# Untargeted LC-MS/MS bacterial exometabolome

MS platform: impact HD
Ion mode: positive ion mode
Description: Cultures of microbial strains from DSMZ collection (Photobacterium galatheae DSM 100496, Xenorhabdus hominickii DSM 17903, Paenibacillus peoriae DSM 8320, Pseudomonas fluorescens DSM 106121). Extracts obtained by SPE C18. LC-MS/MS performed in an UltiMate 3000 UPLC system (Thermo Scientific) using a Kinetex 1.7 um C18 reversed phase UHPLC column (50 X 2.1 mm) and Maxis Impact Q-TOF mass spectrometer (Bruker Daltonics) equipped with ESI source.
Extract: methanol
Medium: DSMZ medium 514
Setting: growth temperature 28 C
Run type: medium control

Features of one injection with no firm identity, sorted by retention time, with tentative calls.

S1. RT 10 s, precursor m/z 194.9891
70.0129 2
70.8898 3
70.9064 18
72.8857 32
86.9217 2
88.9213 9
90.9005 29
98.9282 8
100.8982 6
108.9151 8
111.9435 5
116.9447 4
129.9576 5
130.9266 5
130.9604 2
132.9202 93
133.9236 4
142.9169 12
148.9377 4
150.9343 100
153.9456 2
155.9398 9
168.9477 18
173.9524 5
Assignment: Likely inorganic or metal-containing ion.

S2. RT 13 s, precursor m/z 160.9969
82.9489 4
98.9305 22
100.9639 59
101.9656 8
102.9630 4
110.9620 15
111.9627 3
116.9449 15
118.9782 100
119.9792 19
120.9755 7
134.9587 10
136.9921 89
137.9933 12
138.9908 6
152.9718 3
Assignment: Likely inorganic or metal-containing ion.

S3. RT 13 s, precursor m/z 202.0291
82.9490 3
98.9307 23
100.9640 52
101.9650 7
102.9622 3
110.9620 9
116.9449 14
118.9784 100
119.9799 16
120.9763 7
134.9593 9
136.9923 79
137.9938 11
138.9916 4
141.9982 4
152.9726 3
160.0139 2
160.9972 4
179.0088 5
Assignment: Likely inorganic or metal-containing ion.

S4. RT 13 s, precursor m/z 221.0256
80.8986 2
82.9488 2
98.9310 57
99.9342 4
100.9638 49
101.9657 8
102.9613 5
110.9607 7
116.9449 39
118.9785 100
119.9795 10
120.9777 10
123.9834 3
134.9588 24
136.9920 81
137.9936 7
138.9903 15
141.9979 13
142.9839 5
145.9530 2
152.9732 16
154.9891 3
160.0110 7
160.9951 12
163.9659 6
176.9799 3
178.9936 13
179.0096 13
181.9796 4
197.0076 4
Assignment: Likely inorganic or metal-containing ion.

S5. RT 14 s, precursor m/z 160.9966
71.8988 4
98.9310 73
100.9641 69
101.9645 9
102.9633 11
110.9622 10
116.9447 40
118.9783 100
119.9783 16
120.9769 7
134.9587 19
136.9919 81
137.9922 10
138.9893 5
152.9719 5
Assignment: Likely inorganic or metal-containing ion.

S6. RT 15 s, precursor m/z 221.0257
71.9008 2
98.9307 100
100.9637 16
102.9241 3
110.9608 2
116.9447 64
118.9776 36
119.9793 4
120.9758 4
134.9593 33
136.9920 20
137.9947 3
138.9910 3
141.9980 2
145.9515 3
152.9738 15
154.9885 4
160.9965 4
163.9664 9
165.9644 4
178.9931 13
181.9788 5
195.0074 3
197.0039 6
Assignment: Likely inorganic or metal-containing ion.

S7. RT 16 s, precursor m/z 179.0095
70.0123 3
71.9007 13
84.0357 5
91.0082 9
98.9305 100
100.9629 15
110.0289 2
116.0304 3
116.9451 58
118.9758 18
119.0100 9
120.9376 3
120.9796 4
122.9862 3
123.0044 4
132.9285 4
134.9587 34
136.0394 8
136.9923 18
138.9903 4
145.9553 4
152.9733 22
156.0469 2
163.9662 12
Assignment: Likely inorganic or metal-containing ion. This scan alone may not settle the call.

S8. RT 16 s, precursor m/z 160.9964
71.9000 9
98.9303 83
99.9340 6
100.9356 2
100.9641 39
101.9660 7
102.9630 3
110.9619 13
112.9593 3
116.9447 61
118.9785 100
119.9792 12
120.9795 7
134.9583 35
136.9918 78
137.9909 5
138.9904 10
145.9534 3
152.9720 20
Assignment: Likely inorganic or metal-containing ion.

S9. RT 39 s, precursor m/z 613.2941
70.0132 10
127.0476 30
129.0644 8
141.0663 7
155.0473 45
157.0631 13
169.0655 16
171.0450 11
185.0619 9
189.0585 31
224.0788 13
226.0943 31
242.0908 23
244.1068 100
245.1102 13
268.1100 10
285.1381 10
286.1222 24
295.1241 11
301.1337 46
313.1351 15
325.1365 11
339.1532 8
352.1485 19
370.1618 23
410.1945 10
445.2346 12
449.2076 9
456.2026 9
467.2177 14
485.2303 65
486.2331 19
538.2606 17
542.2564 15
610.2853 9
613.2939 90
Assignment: Tentative formulas, best first: C24H45N4O14+ (score 0.11, explains 95%). Losses from the precursor: C2H5NO2 to 538.2606.

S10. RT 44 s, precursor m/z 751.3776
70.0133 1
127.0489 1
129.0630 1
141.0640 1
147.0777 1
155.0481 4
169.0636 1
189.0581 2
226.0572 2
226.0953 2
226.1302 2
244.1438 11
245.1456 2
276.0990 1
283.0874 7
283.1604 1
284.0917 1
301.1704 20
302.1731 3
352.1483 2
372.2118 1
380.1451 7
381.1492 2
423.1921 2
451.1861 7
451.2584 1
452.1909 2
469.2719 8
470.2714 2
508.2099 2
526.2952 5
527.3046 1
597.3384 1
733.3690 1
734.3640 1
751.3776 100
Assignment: Tentative formulas, best first: C48H51N2O6+ (score 0.22, explains 97%).

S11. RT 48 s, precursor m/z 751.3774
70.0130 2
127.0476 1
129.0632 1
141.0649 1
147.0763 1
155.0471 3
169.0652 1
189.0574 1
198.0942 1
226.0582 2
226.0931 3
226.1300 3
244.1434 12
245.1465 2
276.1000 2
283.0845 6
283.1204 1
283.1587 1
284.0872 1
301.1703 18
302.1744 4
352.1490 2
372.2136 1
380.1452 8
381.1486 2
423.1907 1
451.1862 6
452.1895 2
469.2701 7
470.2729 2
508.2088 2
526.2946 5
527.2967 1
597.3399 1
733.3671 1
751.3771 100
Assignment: Tentative formulas, best first: C36H55N4O13+ (score 0.13, explains 93%).

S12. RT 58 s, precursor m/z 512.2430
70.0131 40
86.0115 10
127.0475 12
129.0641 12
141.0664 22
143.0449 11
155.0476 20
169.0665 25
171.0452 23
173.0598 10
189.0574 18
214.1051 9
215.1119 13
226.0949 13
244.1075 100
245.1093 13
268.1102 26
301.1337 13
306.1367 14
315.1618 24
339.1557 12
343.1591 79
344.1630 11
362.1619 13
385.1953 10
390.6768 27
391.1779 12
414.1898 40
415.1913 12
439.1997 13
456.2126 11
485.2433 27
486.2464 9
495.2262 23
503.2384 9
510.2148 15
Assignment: Tentative formulas, best first: C25H39NO8P+ (score 0.16, explains 75%).

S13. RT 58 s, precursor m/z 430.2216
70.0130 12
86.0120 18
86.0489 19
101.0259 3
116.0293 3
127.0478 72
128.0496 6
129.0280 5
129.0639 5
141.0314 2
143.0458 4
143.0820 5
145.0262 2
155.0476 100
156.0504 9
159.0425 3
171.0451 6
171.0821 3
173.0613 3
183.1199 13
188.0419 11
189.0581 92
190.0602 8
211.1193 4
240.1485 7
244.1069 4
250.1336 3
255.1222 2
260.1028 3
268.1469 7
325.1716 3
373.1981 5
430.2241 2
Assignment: Unknown.

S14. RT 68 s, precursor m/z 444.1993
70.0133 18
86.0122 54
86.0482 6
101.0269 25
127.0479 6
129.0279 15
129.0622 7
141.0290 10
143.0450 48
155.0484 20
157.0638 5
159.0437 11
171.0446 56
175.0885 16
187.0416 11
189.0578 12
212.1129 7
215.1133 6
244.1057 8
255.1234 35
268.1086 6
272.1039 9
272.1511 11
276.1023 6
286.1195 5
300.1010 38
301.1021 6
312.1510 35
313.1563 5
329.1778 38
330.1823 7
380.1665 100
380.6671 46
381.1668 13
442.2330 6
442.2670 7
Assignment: Tentative formulas, best first: C19H30N3O9+ (score 0.11, explains 82%). By mass alone: 141.0290 C5H5N2O3+.

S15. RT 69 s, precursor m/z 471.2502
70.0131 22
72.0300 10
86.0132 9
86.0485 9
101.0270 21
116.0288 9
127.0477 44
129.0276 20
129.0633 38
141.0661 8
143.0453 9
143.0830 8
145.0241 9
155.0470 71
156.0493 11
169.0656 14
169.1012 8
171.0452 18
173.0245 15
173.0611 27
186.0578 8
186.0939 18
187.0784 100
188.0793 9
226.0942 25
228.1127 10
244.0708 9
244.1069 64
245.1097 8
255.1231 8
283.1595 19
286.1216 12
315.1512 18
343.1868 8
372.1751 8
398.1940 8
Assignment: By mass alone: 169.1012 C13H13+.
